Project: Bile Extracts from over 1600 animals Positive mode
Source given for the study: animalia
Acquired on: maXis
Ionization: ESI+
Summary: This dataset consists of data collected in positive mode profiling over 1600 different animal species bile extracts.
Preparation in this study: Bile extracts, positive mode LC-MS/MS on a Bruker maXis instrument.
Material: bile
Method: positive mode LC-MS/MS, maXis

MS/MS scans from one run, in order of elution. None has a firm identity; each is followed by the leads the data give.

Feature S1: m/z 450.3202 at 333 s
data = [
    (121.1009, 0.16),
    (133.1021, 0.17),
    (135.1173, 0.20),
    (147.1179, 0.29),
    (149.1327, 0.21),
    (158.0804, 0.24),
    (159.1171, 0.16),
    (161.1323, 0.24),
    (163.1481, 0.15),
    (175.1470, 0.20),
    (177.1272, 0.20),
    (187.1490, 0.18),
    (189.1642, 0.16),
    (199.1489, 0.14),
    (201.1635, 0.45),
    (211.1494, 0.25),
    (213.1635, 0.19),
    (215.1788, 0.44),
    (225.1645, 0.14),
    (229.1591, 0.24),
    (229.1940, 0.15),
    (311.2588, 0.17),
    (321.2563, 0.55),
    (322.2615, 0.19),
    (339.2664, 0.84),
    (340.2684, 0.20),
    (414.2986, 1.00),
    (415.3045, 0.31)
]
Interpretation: Mass differences fit 2 H2O to 414.2986. Peaks explained: 414.2986 C26H40NO3+, 339.2664 C24H35O+, 321.2563 C24H33+, 201.1635 C15H21+. [M+H]+ of C26H43NO5, probably Glycoursodeoxycholic acid, CC(CCC(=O)NCC(=O)O)C1CCC2C3C(O)CC4CC(O)CCC4(C)C3CCC12C. Likely class: Steroids and steroid derivatives. Confidence 0.82.
Structure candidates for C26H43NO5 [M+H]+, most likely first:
  Glycoursodeoxycholic acid, CC(CCC(=O)NCC(=O)O)C1CCC2C3C(O)CC4CC(O)CCC4(C)C3CCC12C: 0.82
  glycodeoxycholic acid, CC(CCC(=O)NCC(=O)O)C1CCC2C3CCC4CC(O)CCC4(C)C3CC(O)C12C: 0.03
  not listed: 0.15

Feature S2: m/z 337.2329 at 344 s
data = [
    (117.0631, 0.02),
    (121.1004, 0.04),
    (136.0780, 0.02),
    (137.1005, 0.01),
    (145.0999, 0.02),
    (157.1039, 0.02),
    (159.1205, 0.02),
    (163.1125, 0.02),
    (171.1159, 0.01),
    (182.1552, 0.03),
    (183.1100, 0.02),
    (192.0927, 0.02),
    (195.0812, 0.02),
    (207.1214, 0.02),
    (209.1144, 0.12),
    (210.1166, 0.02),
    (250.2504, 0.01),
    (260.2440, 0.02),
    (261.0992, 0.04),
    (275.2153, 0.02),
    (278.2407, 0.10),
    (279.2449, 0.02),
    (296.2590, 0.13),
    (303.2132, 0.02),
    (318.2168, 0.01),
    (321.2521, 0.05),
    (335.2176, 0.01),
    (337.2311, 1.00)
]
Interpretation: Unknown.

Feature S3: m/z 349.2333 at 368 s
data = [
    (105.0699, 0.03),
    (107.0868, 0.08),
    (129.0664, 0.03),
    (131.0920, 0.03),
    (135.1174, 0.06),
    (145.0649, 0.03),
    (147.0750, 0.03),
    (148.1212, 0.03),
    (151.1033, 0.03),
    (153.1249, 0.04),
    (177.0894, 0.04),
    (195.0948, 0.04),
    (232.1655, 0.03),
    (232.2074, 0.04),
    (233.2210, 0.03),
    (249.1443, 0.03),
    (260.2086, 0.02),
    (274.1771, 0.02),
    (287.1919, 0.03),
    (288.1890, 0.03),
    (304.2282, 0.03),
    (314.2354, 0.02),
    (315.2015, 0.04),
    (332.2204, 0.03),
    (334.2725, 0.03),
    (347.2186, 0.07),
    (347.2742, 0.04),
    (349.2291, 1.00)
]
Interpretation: By mass alone: 147.0750 C5H11N2O3+, 135.1174 C10H15+, 107.0868 C8H11+, 105.0699 C8H9+.

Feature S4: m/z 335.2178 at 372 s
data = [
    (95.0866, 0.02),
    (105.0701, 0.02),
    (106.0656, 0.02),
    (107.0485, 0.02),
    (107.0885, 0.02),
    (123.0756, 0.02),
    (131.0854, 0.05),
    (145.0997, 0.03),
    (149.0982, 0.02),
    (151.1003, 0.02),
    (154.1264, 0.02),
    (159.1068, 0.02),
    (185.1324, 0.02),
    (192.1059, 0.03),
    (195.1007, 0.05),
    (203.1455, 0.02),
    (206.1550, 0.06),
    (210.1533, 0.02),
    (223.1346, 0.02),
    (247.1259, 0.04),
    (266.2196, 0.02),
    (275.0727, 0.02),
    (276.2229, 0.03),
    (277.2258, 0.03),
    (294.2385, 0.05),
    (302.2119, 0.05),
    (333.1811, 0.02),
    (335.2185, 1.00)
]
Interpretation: Ion formula probably C18H32NaO4+. The call may need more than this one scan.

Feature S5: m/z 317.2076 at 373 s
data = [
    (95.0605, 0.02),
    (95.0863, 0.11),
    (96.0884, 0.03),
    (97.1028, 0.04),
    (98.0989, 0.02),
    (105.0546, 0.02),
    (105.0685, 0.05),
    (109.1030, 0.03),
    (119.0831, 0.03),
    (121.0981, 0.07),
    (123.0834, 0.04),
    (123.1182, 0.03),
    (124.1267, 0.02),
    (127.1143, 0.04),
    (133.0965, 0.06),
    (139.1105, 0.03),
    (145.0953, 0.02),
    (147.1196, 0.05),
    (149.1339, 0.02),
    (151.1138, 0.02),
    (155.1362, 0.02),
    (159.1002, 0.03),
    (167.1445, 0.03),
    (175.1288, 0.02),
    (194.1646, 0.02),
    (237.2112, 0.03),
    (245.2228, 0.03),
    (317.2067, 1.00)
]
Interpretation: The ion is C18H30NaO3+. Another ion of the same compound would help confirm this.

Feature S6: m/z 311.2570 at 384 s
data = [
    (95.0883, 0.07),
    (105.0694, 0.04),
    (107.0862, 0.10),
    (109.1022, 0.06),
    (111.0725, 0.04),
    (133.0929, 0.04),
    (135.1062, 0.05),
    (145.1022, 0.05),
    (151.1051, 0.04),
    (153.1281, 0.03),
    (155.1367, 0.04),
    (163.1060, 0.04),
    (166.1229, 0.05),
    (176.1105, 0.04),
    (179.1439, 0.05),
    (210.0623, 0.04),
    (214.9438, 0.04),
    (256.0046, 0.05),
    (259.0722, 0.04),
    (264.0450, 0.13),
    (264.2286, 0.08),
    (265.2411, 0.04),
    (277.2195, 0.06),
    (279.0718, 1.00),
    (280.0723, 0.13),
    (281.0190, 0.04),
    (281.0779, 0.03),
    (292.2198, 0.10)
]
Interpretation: Ion formula probably C19H35O3+. This scan alone may not settle the call. Much of the strong signal is not assigned to this ion.

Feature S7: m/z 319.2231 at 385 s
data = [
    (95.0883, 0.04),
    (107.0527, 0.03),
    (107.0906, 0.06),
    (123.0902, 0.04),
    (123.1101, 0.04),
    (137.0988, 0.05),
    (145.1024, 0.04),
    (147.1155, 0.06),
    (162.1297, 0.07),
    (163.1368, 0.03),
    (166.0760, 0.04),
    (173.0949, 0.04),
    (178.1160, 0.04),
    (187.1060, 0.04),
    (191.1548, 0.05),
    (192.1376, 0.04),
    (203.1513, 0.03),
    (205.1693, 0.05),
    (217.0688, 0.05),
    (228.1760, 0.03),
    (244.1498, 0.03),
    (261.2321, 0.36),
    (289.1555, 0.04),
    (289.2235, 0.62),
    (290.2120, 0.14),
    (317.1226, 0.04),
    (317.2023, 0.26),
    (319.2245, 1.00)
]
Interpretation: Ion formula probably C20H31O3+. This scan alone may not settle the call. Much of the strong signal is not assigned to this ion.

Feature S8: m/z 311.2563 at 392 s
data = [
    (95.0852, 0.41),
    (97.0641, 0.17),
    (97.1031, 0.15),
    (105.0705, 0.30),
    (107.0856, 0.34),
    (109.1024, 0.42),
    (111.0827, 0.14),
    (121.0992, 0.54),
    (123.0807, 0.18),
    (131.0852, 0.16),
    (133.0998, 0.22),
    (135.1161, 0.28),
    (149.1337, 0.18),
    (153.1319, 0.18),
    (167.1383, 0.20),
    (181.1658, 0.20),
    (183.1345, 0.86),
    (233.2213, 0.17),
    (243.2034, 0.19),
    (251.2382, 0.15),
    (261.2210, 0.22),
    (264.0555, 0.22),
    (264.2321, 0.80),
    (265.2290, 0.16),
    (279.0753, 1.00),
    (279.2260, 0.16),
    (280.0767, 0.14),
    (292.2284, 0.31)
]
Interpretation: Mass differences fit C2H4O2 to 251.2382. Ion formula probably C19H35O3+. Much of the strong signal is not assigned to this ion.

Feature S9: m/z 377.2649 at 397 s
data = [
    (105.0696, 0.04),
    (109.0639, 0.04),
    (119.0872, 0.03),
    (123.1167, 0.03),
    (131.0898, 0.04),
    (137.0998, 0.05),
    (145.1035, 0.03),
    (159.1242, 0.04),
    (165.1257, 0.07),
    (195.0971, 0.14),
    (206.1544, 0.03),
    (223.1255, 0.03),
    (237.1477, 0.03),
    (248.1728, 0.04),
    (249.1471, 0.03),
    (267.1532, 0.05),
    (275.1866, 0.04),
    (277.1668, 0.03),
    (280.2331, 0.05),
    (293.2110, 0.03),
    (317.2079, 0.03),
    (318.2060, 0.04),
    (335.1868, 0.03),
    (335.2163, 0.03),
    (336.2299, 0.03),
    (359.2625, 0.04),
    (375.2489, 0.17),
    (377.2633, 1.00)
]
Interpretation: By mass alone: 123.1167 C9H15+.

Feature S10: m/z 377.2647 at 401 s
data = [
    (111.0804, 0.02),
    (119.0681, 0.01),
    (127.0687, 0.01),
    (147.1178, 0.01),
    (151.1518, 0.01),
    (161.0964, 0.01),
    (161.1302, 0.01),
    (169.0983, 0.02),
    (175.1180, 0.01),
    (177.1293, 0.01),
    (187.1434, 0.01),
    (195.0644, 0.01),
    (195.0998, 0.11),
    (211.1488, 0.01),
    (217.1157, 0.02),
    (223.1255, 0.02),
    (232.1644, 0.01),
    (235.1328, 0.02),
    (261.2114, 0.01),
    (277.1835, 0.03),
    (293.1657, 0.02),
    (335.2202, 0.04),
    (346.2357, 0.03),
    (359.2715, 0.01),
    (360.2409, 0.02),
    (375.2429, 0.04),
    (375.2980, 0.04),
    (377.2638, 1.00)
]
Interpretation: Mass differences fit NH3 to 360.2409, C3H6 to 335.2202. By mass alone: 147.1178 C11H15+.

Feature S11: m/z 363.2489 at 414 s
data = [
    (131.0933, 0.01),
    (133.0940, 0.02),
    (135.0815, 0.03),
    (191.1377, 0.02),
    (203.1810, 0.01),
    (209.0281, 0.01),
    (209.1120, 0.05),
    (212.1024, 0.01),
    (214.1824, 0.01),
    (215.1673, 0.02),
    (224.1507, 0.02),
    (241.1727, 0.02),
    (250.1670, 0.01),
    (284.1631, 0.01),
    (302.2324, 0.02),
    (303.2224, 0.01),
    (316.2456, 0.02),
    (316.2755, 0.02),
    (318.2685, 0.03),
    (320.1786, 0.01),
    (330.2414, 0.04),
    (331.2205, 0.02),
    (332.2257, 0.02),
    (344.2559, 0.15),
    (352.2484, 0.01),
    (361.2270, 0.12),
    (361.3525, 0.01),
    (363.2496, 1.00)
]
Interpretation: Ion formula probably C20H36NaO4+. This scan alone may not settle the call.

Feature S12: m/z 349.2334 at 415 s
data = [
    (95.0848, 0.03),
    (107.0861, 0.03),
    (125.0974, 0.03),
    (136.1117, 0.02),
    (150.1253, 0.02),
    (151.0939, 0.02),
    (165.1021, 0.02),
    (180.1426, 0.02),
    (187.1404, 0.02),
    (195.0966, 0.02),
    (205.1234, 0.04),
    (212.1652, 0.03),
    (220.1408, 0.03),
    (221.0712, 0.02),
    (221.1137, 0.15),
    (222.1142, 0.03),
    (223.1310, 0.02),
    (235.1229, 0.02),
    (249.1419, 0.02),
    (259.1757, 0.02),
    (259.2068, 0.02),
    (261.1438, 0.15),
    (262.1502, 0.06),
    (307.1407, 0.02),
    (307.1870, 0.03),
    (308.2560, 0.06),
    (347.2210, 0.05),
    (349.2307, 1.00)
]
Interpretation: Mass differences fit C3H6 to 307.1870. By mass alone: 125.0974 C8H13O+, 107.0861 C8H11+.

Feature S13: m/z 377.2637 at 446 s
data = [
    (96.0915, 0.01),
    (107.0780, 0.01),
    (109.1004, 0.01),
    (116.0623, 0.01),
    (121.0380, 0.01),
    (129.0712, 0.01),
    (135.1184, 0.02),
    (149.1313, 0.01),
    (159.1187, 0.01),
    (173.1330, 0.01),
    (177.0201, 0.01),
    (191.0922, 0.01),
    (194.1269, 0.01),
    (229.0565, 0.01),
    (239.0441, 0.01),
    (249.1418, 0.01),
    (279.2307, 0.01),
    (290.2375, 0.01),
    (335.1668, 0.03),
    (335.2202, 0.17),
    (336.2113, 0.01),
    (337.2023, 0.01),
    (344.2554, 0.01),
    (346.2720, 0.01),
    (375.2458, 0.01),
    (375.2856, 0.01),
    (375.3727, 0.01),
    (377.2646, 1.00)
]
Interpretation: Mass differences fit C3H6 to 335.2202. By mass alone: 173.1330 C13H17+. Candidate ion formulas, none certain: C18H37N2O6+ (score 0.09, explains 46%).

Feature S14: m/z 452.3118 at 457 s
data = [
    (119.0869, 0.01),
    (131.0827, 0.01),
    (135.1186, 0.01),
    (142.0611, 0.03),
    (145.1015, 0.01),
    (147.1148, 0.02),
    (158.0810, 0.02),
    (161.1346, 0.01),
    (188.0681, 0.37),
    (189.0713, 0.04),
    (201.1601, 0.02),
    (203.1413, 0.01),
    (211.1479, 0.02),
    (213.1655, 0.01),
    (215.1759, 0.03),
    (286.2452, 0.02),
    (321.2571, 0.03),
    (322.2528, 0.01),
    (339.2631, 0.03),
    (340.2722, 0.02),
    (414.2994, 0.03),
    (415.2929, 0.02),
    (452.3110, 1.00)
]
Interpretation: Ion formula probably C27H43NNaO3+. This scan alone may not settle the call. Confidence 0.70.

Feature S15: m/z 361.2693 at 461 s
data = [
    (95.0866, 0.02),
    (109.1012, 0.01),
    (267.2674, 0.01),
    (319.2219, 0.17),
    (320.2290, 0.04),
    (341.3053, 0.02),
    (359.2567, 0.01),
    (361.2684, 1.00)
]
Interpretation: Mass differences fit C3H6 to 319.2219. By mass alone: 109.1012 C8H13+, 95.0866 C7H11+. Candidate ion formulas, none certain: C18H37N2O5+ (score 0.09, explains 82%).

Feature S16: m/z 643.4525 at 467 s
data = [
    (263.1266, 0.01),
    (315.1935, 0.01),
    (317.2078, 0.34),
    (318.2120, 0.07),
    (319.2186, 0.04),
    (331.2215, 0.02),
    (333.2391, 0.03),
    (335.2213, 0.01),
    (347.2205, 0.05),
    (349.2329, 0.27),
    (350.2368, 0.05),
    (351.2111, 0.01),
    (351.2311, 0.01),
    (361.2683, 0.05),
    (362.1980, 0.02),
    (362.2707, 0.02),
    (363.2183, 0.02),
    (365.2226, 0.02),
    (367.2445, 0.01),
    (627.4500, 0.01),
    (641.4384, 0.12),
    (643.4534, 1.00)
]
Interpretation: No confident match or formula.

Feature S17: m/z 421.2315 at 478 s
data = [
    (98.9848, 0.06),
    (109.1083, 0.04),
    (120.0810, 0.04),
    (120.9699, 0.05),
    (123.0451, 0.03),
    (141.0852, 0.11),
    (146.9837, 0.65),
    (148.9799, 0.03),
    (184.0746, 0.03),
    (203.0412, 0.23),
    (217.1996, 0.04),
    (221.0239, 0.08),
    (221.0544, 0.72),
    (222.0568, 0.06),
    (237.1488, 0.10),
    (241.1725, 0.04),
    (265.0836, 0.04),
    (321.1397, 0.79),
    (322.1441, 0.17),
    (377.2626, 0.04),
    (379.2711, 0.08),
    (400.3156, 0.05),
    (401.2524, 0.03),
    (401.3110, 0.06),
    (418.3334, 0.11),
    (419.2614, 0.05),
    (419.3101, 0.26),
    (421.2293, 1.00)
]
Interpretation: Assigned ions: 221.0544 C6H15NaO5P+, 146.9837 C4H4O4P+, 123.0451 C7H7O2+, 120.9699 C2H2O4P+. [M+Na]+ of C18H39O7P; best candidate, uncertain: Tri(butoxyethyl)phosphate, CCCCOCCOP(=O)(OCCOCCCC)OCCOCCCC.

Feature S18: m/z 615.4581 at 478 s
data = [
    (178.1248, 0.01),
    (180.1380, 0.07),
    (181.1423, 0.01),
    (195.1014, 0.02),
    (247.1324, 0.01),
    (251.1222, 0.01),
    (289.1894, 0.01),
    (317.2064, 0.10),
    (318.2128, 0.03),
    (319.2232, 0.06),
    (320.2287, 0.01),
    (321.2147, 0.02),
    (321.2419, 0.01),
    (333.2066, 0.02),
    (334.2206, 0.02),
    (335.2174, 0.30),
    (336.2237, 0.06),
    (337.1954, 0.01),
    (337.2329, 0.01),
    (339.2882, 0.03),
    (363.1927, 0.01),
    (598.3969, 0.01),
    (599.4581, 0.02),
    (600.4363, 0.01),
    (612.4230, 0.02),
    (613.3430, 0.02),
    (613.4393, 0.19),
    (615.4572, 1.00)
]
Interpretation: Assigned ions: 335.2174 C18H32NaO4+, 317.2064 C18H30NaO3+. Ion formula probably C36H64NaO6+. Confidence 0.60.

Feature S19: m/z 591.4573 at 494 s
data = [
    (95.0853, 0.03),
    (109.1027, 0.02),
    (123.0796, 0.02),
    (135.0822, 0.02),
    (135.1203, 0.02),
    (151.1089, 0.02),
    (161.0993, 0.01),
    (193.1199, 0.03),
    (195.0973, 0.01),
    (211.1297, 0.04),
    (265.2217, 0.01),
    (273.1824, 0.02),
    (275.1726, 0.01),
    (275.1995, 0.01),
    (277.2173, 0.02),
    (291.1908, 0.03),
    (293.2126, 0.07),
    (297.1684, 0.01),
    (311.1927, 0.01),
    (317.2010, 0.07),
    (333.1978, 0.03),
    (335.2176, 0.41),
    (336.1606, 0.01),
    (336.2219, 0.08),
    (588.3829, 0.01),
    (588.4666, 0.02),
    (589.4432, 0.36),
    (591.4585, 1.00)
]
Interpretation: Fragment formulas: 335.2176 C18H32NaO4+, 293.2126 C18H29O3+, 291.1908 C16H28NaO3+, 211.1297 C10H20NaO3+, 193.1199 C10H18NaO2+, 95.0853 C7H11+. Ion formula probably C34H64NaO6+.
